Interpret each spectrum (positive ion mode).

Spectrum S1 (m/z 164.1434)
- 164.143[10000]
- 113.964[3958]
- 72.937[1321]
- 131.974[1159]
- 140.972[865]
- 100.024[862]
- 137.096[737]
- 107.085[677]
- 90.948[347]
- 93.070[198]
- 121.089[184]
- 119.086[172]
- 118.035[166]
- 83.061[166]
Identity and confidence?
Reads as inorganic or metal-containing ion. This scan alone may not settle the call. Eluted at 5.5 min.

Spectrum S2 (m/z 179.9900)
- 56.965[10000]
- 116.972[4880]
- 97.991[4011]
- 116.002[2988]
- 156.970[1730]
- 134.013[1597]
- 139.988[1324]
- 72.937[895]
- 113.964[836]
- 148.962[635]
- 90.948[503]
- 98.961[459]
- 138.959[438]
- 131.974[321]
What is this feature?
Reads as inorganic or metal-containing ion. Eluted at 5.5 min.

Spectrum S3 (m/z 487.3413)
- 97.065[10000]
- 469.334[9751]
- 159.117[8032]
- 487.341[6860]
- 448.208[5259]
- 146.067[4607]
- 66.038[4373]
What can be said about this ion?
C30H47O5+; most likely C30H46O5 as [M+H]+. No structure assigned. Eluted at 5.6 min.

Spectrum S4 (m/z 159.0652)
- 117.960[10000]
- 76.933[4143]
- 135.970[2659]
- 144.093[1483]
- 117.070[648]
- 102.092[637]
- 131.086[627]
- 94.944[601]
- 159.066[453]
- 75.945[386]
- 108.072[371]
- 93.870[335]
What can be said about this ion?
Reads as inorganic or metal-containing ion. Eluted at 5.7 min.

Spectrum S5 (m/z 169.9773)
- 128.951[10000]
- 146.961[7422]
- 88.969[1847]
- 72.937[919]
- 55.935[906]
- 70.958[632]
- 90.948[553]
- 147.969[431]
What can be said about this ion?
Reads as inorganic or metal-containing ion. Eluted at 5.7 min.

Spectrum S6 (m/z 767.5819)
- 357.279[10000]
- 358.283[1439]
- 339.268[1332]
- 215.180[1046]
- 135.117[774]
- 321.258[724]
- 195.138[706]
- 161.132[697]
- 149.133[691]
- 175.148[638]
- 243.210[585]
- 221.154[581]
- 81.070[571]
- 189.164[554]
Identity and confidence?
[M+H]+ of C48H78O7; a weak lead is CC(CCC(=O)OC1CCC2(C)C(CCC3C2CC(O)C2(C)C(C(C)CCC(=O)O)CCC32)C1)C1CCC2C3CCC4CC(O)CCC4(C)C3CC(O)C12C or something close to it. Likely class: Steroids and steroid derivatives. Eluted at 5.8 min.
Fragment ions: 81.070 = C6H9+; 135.117 = C10H15+; 149.133 = C11H17+; 161.132 = C12H17+; 175.148 = C13H19+; 189.164 = C14H21+; 195.138 = C12H19O2+; 215.180 = C16H23+; 221.154 = C14H21O2+; 243.210 = C18H27+; 321.258 = C24H33+; 339.268 = C24H35O+; 357.279 = C24H37O2+

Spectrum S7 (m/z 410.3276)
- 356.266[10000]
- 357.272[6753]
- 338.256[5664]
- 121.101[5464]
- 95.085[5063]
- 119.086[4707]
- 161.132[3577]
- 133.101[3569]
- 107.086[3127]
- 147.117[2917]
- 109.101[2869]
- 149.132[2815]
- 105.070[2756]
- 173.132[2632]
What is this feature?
C24H44NO4+; most likely C24H40O4 as [M+NH4]+. No structure assigned. This scan alone may not settle the call. Eluted at 5.8 min.
Ranked candidates for C24H40O4 [M+NH4]+: Hyodeoxycholic acid, CC(CCC(=O)O)C1CCC2C3CC(O)C4CC(O)CCC4(C)C3CCC12C: 0.10; C=C1CCCC2C1(C)CCC(C)C2(C)CCC1(C)CCC(C(C)C(=O)O)OO1: 0.06; CC(CCC(=O)O)C1CCC2C3CCC4CC(O)CCC4(C)C3C(O)CC12C: 0.06; CC(CCC(=O)O)C1CCC2C3CCC4(O)CC(O)CCC4(C)C3CCC12C: 0.05; Avideoxycholic acid, CC(CCC(=O)O)C1C(O)CC2C3CCC4CC(O)CCC4(C)C3CCC21C: 0.04; something else: 0.69
Fragment ions: 95.085 = C7H11+; 105.070 = C8H9+; 107.086 = C8H11+; 109.101 = C8H13+; 119.086 = C9H11+; 121.101 = C9H13+; 133.101 = C10H13+; 147.117 = C11H15+; 149.132 = C11H17+; 161.132 = C12H17+; 173.132 = C13H17+

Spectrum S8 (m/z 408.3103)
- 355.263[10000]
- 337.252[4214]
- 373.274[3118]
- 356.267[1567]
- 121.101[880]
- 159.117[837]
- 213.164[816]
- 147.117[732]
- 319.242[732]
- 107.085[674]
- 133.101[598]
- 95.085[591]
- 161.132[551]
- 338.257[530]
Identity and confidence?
[M+NH4]+ of C24H38O4; a weak lead is 7alpha-hydroxy-3-oxo-5beta-cholan-24-oate, CC(CCC(=O)O)C1CCC2C3C(O)CC4CC(=O)CCC4(C)C3CCC12C or something close to it. Eluted at 5.8 min.
Ranked candidates for C24H38O4 [M+NH4]+: Apocholic acid, CC(CCC(=O)O)C1CCC2=C3CCC4CC(O)CCC4(C)C3CC(O)C21C: 0.30; 7alpha-hydroxy-3-oxo-5beta-cholan-24-oate, CC(CCC(=O)O)C1CCC2C3C(O)CC4CC(=O)CCC4(C)C3CCC12C: 0.12; something else: 0.58
Fragment ions: 95.085 = C7H11+; 107.085 = C8H11+; 121.101 = C9H13+; 133.101 = C10H13+; 147.117 = C11H15+; 159.117 = C12H15+; 161.132 = C12H17+; 213.164 = C16H21+ (loss of C8H21NO4); 319.242 = C24H31+ (loss of H11NO4); 337.252 = C24H33O+ (loss of H9NO3); 355.263 = C24H35O2+ (loss of 2 H2O + NH3); 373.274 = C24H37O3+ (loss of H2O + NH3)

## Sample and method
Source: Rattus norvegicus
Instrument: Q Exactive
Sample: extract: 50% MeOH; setting: site MI; method: C18 reverse phase, positive mode, Q Exactive; material: cecum
Project: CMI - SEED - Cecum Metabolomics
Keywords: rat, cecum, SEED, CMI
MassIVE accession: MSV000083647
